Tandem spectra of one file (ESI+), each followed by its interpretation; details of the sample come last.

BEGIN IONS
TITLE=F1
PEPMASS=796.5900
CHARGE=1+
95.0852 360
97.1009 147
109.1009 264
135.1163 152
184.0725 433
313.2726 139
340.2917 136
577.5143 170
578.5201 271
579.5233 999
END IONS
Low-mass fragments fit 135.1163 C10H15+, 109.1009 C8H13+, 97.1009 C7H13+, 95.0852 C7H11+. Formula: undetermined. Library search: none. RT = 2639 s

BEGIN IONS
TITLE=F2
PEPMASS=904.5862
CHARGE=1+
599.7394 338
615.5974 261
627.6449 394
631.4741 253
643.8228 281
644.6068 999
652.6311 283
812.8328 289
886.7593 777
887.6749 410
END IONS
Tentative composition C47H87NO13P+. RT = 2672 s

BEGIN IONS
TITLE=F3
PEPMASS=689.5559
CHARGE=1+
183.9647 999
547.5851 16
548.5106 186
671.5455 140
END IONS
Likely inorganic or metal-containing ion. (p = 0.65). RT = 2673 s

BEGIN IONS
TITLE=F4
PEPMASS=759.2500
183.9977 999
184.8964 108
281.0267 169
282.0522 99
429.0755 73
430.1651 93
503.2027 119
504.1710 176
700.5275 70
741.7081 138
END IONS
Formula: undetermined. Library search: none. RT = 2663 s

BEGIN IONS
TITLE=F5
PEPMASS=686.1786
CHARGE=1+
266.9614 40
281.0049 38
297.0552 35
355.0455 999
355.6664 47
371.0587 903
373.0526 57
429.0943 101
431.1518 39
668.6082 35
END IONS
Likely siloxane background ion. A better scan would help confirm this. (p = 0.93). RT = 2778 s

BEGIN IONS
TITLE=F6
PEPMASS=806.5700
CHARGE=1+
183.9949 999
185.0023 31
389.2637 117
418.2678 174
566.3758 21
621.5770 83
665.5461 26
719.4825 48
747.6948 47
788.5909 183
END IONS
Tentative composition C46H81NO8P+. (p = 0.64). RT = 2743 s.
Assigned peaks: 621.5770 C40H77O4+ (loss of C6H4NO4P)

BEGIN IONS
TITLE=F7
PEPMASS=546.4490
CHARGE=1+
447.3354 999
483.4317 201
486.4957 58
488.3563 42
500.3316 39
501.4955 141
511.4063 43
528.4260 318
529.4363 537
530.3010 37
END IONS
Tentative composition C34H60NO4+. RT = 2708 s

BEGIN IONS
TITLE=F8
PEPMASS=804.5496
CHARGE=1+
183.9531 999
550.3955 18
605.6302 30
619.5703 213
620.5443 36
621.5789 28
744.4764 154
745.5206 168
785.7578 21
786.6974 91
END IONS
Tentative composition C46H79NO8P+. A better scan would help confirm this. Much of the strong signal is not assigned to this ion. RT = 2693 s

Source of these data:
Sample origin: Mus musculus
Instrument: LTQ Orbitrap Velos
Material: lung
Time: 2 days
Method: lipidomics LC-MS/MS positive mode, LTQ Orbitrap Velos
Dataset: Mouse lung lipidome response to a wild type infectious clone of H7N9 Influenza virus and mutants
